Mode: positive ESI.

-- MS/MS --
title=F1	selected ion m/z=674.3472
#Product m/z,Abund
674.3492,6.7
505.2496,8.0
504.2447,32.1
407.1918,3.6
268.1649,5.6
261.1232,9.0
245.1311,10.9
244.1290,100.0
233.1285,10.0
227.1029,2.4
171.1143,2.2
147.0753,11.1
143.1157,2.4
[M+H]+ of C32H47N7O9; a weak lead is CC(N)C(=O)NC(C(=O)N1CCCC1C(=O)NC(Cc1ccc(O)cc1)C(=O)N1CCCC1C(=O)NC(CCC(N)=O)C(=O)O)C(C)C or something close to it. Confidence 0.51. Observed at 3.7 min.
Fragment ions: 147.0753: C5H11N2O3+; 674.3492: C32H48N7O9+ precursor
Possible structures for C32H47N7O9 [M+H]+ (probability): 0.51 CC(N)C(=O)NC(C(=O)N1CCCC1C(=O)NC(Cc1ccc(O)cc1)C(=O)N1CCCC1C(=O)NC(CCC(N)=O)C(=O)O)C(C)C; 0.49 not listed

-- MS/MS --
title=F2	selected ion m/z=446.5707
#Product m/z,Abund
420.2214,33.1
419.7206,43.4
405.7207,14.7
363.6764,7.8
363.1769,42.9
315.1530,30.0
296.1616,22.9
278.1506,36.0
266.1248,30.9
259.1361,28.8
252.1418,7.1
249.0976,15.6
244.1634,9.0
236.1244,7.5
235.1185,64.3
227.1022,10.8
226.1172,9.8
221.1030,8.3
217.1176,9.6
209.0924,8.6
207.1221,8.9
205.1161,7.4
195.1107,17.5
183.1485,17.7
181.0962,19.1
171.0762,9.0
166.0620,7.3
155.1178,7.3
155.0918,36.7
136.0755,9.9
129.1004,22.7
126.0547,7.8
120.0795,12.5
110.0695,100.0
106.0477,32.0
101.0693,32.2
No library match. No confident formula. Fragments with one fitting formula: 106.0477 C3H8NO3+, 101.0693 C4H9N2O+. Observed at 3.8 min.

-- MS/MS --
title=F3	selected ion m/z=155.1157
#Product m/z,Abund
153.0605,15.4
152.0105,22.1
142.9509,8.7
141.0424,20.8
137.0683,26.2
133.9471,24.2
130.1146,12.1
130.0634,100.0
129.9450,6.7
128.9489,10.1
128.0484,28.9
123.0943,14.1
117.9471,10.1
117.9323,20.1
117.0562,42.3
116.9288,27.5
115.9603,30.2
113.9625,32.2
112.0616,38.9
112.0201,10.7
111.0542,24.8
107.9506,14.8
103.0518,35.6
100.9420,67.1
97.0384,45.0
Tentative composition C8H15N2O+. A better scan would help confirm this. Much of the strong signal is not assigned to this ion. Observed at 3.8 min.

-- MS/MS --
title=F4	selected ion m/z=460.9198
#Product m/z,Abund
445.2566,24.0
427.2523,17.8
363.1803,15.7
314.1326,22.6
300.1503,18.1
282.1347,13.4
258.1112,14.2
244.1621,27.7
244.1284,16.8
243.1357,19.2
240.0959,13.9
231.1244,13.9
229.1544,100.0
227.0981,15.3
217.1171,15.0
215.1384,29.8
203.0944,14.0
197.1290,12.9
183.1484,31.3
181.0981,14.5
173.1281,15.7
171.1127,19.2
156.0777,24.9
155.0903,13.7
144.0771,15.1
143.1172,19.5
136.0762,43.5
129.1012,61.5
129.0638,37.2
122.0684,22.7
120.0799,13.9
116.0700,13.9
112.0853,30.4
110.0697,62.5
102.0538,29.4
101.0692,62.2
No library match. No confident formula. Fragments with one fitting formula: 116.0700 C5H10NO2+, 102.0538 C4H8NO2+, 101.0692 C4H9N2O+. Observed at 3.8 min.

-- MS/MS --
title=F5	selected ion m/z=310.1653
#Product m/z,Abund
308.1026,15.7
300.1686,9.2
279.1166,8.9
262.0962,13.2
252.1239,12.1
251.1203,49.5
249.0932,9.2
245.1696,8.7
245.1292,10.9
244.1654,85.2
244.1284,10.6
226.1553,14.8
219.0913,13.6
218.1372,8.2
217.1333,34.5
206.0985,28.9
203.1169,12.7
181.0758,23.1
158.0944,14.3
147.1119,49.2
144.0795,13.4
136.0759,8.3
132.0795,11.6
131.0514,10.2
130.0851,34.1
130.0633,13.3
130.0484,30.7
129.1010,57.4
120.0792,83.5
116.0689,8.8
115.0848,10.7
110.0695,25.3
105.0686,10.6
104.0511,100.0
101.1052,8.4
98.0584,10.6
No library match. No confident formula. Fragments with one fitting formula: 116.0689 C5H10NO2+, 115.0848 C5H11N2O+, 101.1052 C5H13N2+. Observed at 4.0 min.

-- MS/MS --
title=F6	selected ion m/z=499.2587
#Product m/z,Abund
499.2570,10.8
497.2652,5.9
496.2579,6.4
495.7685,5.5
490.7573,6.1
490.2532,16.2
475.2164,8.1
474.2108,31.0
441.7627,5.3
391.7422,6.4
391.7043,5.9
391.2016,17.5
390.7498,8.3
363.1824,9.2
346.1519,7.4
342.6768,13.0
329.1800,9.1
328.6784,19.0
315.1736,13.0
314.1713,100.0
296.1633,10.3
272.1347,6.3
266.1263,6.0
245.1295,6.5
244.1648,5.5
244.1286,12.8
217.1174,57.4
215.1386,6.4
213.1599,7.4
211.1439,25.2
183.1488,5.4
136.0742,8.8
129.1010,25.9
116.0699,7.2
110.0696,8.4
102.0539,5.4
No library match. No confident formula. Fragments with one fitting formula: 116.0699 C5H10NO2+, 102.0539 C4H8NO2+. Observed at 4.2 min.

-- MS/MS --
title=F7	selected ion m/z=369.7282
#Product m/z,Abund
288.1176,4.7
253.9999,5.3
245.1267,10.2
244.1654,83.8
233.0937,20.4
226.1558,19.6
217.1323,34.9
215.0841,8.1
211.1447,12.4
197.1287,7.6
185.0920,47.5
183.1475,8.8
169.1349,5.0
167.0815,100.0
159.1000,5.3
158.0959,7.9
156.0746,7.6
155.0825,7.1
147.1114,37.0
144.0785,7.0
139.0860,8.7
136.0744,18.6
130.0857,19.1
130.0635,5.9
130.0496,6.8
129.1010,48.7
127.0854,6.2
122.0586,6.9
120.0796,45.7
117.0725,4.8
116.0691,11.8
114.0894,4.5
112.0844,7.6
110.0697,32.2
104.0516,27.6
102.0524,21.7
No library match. No confident formula. Fragments with one fitting formula: 116.0691 C5H10NO2+, 102.0524 C4H8NO2+. Observed at 4.2 min.

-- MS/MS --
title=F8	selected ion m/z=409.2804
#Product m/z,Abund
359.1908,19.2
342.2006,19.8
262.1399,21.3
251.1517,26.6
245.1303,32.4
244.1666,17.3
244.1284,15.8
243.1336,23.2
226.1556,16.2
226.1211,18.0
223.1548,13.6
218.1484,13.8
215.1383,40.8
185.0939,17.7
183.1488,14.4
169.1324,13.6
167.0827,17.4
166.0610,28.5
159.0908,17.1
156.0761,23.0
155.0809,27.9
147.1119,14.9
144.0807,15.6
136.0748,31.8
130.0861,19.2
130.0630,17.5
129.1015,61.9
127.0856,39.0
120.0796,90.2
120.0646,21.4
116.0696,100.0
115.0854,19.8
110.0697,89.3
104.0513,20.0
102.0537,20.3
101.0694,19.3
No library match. No confident formula. Fragments with one fitting formula: 116.0696 C5H10NO2+, 115.0854 C5H11N2O+, 102.0537 C4H8NO2+, 101.0694 C4H9N2O+. Observed at 4.5 min.

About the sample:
Organism: Xenorhabdus
MS platform: impact
Preparation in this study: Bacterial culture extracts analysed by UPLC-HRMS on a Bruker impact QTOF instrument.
Dataset: Xenorhabdus Photorhabdus GoetheUni
MassIVE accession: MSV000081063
